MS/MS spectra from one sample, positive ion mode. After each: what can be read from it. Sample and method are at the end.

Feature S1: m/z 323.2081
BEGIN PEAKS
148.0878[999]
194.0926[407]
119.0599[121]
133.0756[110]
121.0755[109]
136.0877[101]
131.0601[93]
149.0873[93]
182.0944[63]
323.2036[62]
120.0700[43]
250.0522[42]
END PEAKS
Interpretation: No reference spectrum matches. No formula scored well. By mass alone: 133.0756 C8H9N2+, 131.0601 C8H7N2+. Elutes at 3.0 min.

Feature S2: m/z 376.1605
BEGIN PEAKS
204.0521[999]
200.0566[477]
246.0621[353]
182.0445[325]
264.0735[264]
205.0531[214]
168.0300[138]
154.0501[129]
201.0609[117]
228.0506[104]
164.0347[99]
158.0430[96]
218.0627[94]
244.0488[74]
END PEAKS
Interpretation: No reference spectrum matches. No formula scored well. By mass alone: 154.0501 C7H8NO3+. Elutes at 3.8 min.

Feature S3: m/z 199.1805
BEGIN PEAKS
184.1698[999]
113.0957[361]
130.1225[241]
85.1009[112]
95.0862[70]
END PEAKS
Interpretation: Best ion formula, uncertain: C11H23N2O+. Elutes at 3.5 min.

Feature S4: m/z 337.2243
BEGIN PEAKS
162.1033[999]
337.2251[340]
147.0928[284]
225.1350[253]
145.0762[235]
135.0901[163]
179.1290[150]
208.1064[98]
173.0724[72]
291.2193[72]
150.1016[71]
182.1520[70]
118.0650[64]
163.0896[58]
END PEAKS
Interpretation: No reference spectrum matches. No formula scored well. By mass alone: 145.0762 C9H9N2+, 118.0650 C8H8N+. Elutes at 3.2 min.

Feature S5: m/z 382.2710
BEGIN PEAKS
364.2602[999] "C20H34N3O3+ loss of H2O"
235.1450[944] "C13H19N2O2+"
382.2706[654] "C20H36N3O4+ (precursor)"
252.1707[597] "C13H22N3O2+"
95.0607[414] "C5H7N2+"
224.1765[370] "C12H22N3O+"
112.0870[367] "C5H10N3+"
253.1553[301] "C13H21N2O3+"
365.2633[249]
270.1812[213] "C13H24N3O3+"
236.1487[152]
123.0557[96] "C6H7N2O+"
217.1341[86]
206.1651[64] "C12H20N3+"
END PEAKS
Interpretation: Likely formula C20H35N3O4 ([M+H]+, ion C20H36N3O4+). Elutes at 3.7 min.

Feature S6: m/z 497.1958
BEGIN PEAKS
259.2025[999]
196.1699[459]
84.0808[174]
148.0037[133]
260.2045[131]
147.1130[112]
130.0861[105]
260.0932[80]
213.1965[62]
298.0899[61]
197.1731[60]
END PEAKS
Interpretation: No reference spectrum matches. No formula scored well. By mass alone: 147.1130 C6H15N2O2+, 130.0861 C6H12NO2+, 84.0808 C5H10N+. Possible markers: 84.0808 (lysine or pipecolate immonium). Elutes at 3.7 min.

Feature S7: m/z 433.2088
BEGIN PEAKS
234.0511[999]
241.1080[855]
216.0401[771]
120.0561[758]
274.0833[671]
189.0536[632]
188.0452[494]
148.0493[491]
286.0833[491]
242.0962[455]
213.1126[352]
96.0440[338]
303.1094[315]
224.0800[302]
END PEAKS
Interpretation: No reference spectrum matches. Ranked ion formulas (unconfirmed): C21H29N4O6+ (83% of fragment height). By mass alone: 120.0561 C6H6N3+, 96.0440 C5H6NO+. Elutes at 3.7 min.

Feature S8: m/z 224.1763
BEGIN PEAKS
95.0606[999] "C5H7N2+"
112.0869[396] "C5H10N3+"
135.0269[104]
85.1018[91] "C6H13+"
96.0639[78]
224.1770[62] "C12H22N3O+ (precursor)"
83.0631[57]
91.0531[47]
120.0789[47]
END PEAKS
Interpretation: [M+H]+ of C12H21N3O; a weak lead is N-[2-(1H-imidazol-5-yl)ethyl]heptanamide, CCCCCCC(=O)NCCc1cnc[nH]1 or something close to it. Likely class: Fatty Acyls. Elutes at 3.3 min.

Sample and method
Instrument: maXis
Method: LC-MS/MS positive mode, maXis Q-ToF
Run type: standard
Material: synthetic N-acyl amide mixture from C7:0 fatty acid
Study: Synthetic mixtures of acyl amides
Repository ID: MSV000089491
